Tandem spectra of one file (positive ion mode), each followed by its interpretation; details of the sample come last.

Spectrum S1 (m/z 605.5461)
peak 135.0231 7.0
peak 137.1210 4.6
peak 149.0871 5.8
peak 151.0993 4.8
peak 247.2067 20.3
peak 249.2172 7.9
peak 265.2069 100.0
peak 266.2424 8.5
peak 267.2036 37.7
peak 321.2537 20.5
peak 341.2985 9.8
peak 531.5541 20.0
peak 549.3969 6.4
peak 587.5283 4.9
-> The ion is C39H73O4+. A better scan would help confirm this. Elutes at 3958 s.

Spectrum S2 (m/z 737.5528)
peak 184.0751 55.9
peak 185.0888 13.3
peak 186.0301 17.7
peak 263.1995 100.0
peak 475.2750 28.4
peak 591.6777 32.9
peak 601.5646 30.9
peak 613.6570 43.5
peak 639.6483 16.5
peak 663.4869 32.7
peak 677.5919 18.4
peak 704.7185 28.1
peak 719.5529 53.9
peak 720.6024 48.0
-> A weak lead: SM 37:5;O2, C42H77N2O6P, [M+H]+. Elutes at 3982 s.

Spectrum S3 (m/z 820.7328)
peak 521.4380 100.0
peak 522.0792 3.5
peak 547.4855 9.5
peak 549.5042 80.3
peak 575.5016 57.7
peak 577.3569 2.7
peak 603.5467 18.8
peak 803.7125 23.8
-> Ion formula probably C51H98NO6+. Elutes at 3955 s.

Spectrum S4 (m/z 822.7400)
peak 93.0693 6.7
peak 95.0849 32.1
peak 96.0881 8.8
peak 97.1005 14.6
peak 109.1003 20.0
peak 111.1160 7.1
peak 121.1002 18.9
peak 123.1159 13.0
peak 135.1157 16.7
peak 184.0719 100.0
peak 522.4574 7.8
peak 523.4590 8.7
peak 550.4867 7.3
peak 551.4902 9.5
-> By mass alone: 135.1157 C10H15+, 123.1159 C9H15+, 121.1002 C9H13+, 111.1160 C8H15+, 109.1003 C8H13+, 97.1005 C7H13+, 95.0849 C7H11+, 93.0693 C7H9+. Elutes at 3962 s.

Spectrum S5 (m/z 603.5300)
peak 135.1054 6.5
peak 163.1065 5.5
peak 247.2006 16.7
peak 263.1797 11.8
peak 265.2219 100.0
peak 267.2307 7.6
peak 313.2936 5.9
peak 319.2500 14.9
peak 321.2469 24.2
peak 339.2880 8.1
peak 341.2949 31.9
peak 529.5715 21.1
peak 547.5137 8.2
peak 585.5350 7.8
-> Ion formula probably C39H71O4+. Elutes at 3939 s.

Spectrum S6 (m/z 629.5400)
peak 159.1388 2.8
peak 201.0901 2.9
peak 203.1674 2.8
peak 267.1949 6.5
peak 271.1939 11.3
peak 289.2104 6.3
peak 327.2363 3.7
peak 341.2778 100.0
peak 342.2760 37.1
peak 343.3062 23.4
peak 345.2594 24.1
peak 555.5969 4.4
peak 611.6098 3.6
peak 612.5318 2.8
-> Candidate ion formulas, none certain: C36H73N2O6+, score 0.36. Elutes at 3972 s.

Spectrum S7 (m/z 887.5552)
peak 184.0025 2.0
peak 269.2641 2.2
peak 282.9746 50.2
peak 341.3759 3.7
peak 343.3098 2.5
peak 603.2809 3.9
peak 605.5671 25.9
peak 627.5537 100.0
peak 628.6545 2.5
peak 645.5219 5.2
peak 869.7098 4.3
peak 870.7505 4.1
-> C45H85NaO13P+; most likely C45H85O13P as [M+Na]+. No structure assigned. Likely class: Glycerophospholipids. A better scan would help confirm this. Elutes at 3985 s.

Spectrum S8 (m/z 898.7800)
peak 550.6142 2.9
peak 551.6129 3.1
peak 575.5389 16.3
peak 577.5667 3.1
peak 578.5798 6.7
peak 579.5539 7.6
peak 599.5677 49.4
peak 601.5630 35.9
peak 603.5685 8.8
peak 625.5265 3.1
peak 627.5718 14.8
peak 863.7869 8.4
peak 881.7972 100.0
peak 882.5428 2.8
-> Ion formula probably C57H104NO6+. A better scan would help confirm this. Elutes at 3990 s.

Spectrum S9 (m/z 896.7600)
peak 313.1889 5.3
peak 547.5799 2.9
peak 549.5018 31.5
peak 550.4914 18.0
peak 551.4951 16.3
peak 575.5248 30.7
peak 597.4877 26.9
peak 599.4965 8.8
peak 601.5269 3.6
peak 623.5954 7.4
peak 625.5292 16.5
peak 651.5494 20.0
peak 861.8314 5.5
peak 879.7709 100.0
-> Ion formula probably C57H102NO6+. Elutes at 3941 s.

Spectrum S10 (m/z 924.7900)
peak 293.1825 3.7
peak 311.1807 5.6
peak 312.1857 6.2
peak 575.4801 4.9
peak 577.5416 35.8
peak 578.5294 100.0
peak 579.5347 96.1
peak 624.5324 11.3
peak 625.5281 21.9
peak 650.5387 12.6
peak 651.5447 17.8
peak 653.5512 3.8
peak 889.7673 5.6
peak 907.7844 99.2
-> Ion formula probably C59H106NO6+. A better scan would help confirm this. Elutes at 4010 s.

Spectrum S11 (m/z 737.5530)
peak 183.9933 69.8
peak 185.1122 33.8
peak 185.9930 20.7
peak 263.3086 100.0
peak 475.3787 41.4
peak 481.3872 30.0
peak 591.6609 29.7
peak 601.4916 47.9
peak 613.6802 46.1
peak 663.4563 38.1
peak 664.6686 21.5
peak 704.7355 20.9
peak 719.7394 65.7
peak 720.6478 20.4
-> Ion formula probably C42H78N2O6P+. A better scan would help confirm this. Elutes at 3920 s.

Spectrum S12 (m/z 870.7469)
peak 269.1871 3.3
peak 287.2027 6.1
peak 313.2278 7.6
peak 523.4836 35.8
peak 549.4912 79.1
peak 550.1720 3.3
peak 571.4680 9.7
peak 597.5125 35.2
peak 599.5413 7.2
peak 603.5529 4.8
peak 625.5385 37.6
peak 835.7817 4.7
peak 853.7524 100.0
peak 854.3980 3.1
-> Ion formula probably C55H100NO6+. Elutes at 3953 s.

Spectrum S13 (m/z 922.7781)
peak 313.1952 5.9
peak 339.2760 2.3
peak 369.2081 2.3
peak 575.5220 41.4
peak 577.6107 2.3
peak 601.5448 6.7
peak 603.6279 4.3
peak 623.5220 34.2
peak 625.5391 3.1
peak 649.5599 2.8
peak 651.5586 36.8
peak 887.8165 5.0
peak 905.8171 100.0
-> Ion formula probably C59H104NO6+. Elutes at 3959 s.

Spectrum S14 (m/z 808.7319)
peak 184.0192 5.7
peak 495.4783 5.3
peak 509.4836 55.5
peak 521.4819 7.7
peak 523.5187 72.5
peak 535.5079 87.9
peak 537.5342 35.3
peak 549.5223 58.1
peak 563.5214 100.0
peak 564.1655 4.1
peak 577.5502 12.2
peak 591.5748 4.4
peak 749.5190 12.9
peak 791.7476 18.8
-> Ion formula probably C50H98NO6+. Elutes at 4016 s.

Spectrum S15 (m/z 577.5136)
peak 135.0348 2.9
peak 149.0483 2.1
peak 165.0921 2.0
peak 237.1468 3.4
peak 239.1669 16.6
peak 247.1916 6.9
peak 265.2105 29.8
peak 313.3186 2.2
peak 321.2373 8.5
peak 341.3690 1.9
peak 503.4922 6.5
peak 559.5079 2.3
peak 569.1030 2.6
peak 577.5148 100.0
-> The ion is C37H69O4+. A better scan would help confirm this. Elutes at 3869 s.

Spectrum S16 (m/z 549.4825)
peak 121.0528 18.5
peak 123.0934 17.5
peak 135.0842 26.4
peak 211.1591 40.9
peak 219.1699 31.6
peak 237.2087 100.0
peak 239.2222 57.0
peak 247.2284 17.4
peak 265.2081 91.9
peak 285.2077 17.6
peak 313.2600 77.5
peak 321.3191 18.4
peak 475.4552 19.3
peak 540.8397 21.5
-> The ion is C35H65O4+. A better scan would help confirm this. Elutes at 3976 s.

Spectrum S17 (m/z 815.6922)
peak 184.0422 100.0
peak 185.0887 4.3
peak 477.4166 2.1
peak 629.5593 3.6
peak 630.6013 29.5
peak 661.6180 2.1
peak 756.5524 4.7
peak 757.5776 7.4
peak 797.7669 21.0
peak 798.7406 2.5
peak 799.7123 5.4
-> Likely the lipid SM 42:1;O2 (C47H96N2O6P, [M]+). A better scan would help confirm this. Elutes at 3938 s.

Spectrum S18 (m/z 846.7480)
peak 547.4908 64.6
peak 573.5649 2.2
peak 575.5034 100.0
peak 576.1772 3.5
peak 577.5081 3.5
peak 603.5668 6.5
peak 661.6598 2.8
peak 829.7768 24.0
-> The ion is C53H100NO6+. A better scan would help confirm this. Elutes at 3956 s.

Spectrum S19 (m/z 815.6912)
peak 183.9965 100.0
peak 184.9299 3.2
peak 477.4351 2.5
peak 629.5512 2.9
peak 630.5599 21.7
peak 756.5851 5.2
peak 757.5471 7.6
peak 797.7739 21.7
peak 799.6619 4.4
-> Ion formula probably C47H96N2O6P+. A better scan would help confirm this. Some main peaks are unassigned, so the spectrum may be mixed. Elutes at 3877 s.

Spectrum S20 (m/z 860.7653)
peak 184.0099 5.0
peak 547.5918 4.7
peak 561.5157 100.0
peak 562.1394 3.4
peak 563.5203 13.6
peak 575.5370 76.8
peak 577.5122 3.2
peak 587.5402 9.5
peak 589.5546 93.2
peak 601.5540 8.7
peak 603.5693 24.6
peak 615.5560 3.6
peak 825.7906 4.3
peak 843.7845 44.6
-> The ion is C54H102NO6+. A better scan would help confirm this. Elutes at 4017 s.

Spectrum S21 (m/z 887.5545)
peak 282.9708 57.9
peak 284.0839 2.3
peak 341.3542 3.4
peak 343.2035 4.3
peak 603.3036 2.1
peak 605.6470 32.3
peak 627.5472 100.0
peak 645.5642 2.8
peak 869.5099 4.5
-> The ion is C45H85NaO13P+. A better scan would help confirm this. Elutes at 3914 s.

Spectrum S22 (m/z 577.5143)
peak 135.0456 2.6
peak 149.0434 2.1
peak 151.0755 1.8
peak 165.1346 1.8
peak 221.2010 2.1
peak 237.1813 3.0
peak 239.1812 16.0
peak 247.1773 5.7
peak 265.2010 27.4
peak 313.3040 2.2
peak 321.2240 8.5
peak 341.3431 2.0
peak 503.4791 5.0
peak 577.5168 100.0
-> The ion is C37H69O4+. A better scan would help confirm this. Elutes at 3988 s.

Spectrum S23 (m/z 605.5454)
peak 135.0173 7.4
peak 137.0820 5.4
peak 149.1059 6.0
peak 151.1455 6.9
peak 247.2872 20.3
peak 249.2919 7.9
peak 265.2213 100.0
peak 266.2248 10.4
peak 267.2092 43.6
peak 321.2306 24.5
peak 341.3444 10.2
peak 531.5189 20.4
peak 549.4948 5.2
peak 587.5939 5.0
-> The ion is C39H73O4+. A better scan would help confirm this. Elutes at 4025 s.

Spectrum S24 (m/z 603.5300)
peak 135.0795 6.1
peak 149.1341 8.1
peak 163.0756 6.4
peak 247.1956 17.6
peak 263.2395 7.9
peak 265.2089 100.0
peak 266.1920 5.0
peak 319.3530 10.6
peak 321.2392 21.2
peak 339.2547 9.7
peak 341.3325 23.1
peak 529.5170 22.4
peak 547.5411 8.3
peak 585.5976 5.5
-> Ion formula probably C39H71O4+. Elutes at 4019 s.

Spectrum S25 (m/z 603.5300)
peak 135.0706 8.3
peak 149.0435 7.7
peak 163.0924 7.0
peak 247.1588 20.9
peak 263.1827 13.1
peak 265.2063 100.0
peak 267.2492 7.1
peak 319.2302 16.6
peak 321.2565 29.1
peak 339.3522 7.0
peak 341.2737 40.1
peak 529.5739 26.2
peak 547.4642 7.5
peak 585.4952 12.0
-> The ion is C39H71O4+. A better scan would help confirm this. Elutes at 3878 s.

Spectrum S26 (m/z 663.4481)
peak 383.1370 10.6 C22H24O4P+
peak 439.1994 48.1 C26H32O4P+
peak 495.2613 100.0 C30H40O4P+
peak 551.3239 17.4 C34H48O4P+
peak 607.3875 2.2
-> [M+H]+ of C42H63O4P; probably Tris(2,4-di-tert-butylphenyl)phosphate, CC(C)(C)c1ccc(OP(=O)(Oc2ccc(C(C)(C)C)cc2C(C)(C)C)Oc2ccc(C(C)(C)C)cc2C(C)(C)C)c(C(C)(C)C)c1 or a near isomer. Elutes at 3979 s.
Ranked candidates for C42H63O4P [M+H]+: Tris(2,4-di-tert-butylphenyl)phosphate, CC(C)(C)c1ccc(OP(=O)(Oc2ccc(C(C)(C)C)cc2C(C)(C)C)Oc2ccc(C(C)(C)C)cc2C(C)(C)C)c(C(C)(C)C)c1: 0.43; tris(3,5-ditert-butylphenyl) phosphate, CC(C)(C)c1cc(OP(=O)(Oc2cc(C(C)(C)C)cc(C(C)(C)C)c2)Oc2cc(C(C)(C)C)cc(C(C)(C)C)c2)cc(C(C)(C)C)c1: 0.03; not listed: 0.54

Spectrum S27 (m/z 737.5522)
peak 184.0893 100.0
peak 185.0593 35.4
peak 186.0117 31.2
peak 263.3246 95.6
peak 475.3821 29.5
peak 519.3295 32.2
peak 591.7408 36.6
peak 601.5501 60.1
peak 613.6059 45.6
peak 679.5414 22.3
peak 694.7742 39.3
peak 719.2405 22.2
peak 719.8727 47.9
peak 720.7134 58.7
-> Ion formula probably C42H78N2O6P+. A better scan would help confirm this. Elutes at 3857 s.

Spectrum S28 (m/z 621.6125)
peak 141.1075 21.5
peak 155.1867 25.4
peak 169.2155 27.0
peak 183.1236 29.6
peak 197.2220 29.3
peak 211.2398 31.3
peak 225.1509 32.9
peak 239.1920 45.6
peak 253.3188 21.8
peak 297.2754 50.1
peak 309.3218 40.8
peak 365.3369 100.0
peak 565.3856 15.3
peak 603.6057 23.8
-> Ion formula probably C41H81O3+. A better scan would help confirm this. Some main peaks are unassigned, so the spectrum may be mixed. Elutes at 3887 s.

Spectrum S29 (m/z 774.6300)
peak 183.9995 100.0 C3H7NO6P+
peak 184.9282 3.0
peak 385.2632 6.8
peak 390.3110 16.7
peak 589.5810 3.0
peak 633.5994 12.5
peak 731.5666 12.7
peak 732.5491 2.6
peak 756.6198 3.6
-> Likely the lipid PC O-36:1 (C44H88NO7P, [M+H]+). A better scan would help confirm this. Elutes at 3861 s.

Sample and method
Sample origin: Homo sapiens
Acquired on: LTQ Orbitrap Velos
Preparation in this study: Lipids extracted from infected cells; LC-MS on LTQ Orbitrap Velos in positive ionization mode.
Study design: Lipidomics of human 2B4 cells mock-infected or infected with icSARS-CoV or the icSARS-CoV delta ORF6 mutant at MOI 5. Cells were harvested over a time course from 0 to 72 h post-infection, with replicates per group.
Run details: method: lipidomics, positive ionization, LTQ Orbitrap Velos; strain: 2B4; dose: MOI 5; treatment: icSARS-CoV delta ORF6 mutant infection; material: cells; time: 72 h post-infection
Data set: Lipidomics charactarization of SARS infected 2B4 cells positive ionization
